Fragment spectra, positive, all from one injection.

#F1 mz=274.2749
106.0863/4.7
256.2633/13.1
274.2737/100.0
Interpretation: Likely formula C16H35NO2 ([M+H]+, ion C16H36NO2+). A better scan would help confirm this. Estimated probability 0.72. RT 5.2 min.
Annotated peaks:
  106.0863: C4H12NO2+
  256.2633: C16H34NO+ loss of H2O
  274.2737: C16H36NO2+ (precursor)
Candidates, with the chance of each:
  Lauryldiethanolamine, CCCCCCCCCCCCN(CCO)CCO as [M+H]+ (25%)
  Palmitic acid, CCCCCCCCCCCCCCCC(=O)O as [M+NH4]+ (5%)
  not listed (70%)

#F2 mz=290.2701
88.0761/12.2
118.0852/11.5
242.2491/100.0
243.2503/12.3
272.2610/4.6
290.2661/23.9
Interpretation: Likely formula C16H35NO3 ([M+H]+, ion C16H36NO3+). Estimated probability 0.81. RT 5.3 min.
Annotated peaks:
  88.0761: C4H10NO+
  118.0852: C5H12NO2+
  242.2491: C15H32NO+ loss of CH4O2
  290.2661: C16H36NO3+ (precursor)
Candidates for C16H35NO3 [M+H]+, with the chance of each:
  N,N-bis(2-hydroxyethyl)dodecan-1-amine oxide, CCCCCCCCCCCC[N+]([O-])(CCO)CCO (46%)
  not listed (54%)

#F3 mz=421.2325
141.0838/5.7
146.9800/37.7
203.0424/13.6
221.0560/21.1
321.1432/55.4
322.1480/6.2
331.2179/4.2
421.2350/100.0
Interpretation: Likely formula C18H39O7P ([M+Na]+, ion C18H39NaO7P+). RT 6.8 min.

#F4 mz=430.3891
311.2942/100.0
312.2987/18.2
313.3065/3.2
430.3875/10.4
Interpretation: [M]+ of C25H52NO4; a weak lead is bis(2-hydroxyethyl)-methyl-(2-octadecanoyloxyethyl)azanium, CCCCCCCCCCCCCCCCCC(=O)OCC[N+](C)(CCO)CCO or something close to it. Estimated probability 0.62. RT 7.6 min.
Annotated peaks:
  311.2942: C20H39O2+
  430.3875: C25H52NO4+ (precursor)
Candidates, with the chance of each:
  bis(2-hydroxyethyl)-methyl-(2-octadecanoyloxyethyl)azanium, CCCCCCCCCCCCCCCCCC(=O)OCC[N+](C)(CCO)CCO as [M]+ (62%)
  2-(2-prop-2-enoxyethoxy)ethyl octadecanoate, C=CCOCCOCCOC(=O)CCCCCCCCCCCCCCCCC as [M+NH4]+ (4%)
  2-[2-[2-(methylamino)ethoxy]ethoxy]ethyl octadecanoate, CCCCCCCCCCCCCCCCCC(=O)OCCOCCOCCNC as [M+H]+ (3%)
  not listed (31%)

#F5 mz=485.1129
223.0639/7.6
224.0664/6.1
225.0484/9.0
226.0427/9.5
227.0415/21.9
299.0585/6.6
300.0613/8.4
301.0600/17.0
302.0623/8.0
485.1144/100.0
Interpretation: Likely siloxane background ion. A better scan would help confirm this. Estimated probability 0.93. RT 7.8 min.

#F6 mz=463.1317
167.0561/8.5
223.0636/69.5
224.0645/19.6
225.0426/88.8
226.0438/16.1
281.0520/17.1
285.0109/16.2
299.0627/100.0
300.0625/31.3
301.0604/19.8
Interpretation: Unassigned. RT 7.8 min.

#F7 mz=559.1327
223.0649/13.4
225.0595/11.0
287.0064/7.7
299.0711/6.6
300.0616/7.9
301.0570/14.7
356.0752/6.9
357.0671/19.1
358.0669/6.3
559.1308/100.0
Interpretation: Likely siloxane background ion. A better scan would help confirm this. Estimated probability 0.93. RT 8.5 min.

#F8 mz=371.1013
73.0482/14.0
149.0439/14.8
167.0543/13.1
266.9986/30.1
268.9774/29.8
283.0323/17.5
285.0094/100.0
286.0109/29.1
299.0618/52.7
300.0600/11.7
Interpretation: Likely siloxane background ion. Estimated probability 0.95. RT 8.5 min.

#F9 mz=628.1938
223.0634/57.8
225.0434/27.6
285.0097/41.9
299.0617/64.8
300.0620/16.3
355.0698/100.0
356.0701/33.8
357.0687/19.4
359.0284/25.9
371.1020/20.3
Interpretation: Likely siloxane background ion. Estimated probability 0.95. RT 9.1 min.

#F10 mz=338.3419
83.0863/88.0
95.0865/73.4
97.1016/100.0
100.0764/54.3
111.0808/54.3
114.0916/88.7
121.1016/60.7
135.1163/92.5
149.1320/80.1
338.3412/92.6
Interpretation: Likely formula C22H43NO ([M+H]+, ion C22H44NO+). Likely class: Fatty Acyls. Estimated probability 0.97. RT 9.2 min.
Annotated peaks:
  83.0863: C6H11+
  95.0865: C7H11+
  97.1016: C7H13+
  100.0764: C5H10NO+
  111.0808: C7H11O+
  114.0916: C6H12NO+
  121.1016: C9H13+
  135.1163: C10H15+
  149.1320: C11H17+
  338.3412: C22H44NO+ (precursor)

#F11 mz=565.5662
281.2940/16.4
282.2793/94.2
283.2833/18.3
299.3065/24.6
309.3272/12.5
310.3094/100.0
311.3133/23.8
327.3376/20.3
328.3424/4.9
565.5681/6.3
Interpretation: [M+H]+ of C36H72N2O2; probably N-[2-(hexadecanoylamino)ethyl]octadecanamide, CCCCCCCCCCCCCCCCCC(=O)NCCNC(=O)CCCCCCCCCCCCCCC or a near isomer. Likely class: Fatty Acyls. Estimated probability 0.73. RT 9.5 min.
Annotated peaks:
  281.2940: C18H37N2+
  282.2793: C18H36NO+
  299.3065: C18H39N2O+
  309.3272: C20H41N2+
  310.3094: C20H40NO+
  327.3376: C20H43N2O+
  565.5681: C36H73N2O2+ (precursor)
Candidates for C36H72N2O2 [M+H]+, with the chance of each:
  N-[2-(hexadecanoylamino)ethyl]octadecanamide, CCCCCCCCCCCCCCCCCC(=O)NCCNC(=O)CCCCCCCCCCCCCCC (73%)
  not listed (27%)

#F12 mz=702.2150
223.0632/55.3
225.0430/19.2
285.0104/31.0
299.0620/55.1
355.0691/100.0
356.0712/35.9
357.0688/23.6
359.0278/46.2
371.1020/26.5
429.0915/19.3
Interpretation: Likely siloxane background ion. Estimated probability 0.95. RT 9.6 min.

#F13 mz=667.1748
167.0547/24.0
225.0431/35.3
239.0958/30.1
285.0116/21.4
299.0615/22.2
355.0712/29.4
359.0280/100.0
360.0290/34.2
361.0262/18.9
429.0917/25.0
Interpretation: Likely siloxane background ion. Estimated probability 0.95. RT 9.6 min.

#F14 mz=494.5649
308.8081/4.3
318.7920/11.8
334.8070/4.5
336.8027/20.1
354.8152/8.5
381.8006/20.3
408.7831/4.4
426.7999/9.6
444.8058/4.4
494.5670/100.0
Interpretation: Likely inorganic or metal-containing ion. Estimated probability 0.80. RT 9.8 min.

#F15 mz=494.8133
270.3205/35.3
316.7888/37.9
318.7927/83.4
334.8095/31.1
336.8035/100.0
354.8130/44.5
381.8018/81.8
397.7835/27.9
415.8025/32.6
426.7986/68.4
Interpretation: Likely inorganic or metal-containing ion. Estimated probability 0.80. RT 9.9 min.

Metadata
Acquired on: impact
Run details: run type: blank; method: C18 RP-UHPLC, Bruker Maxis Impact, positive mode LC-MS/MS
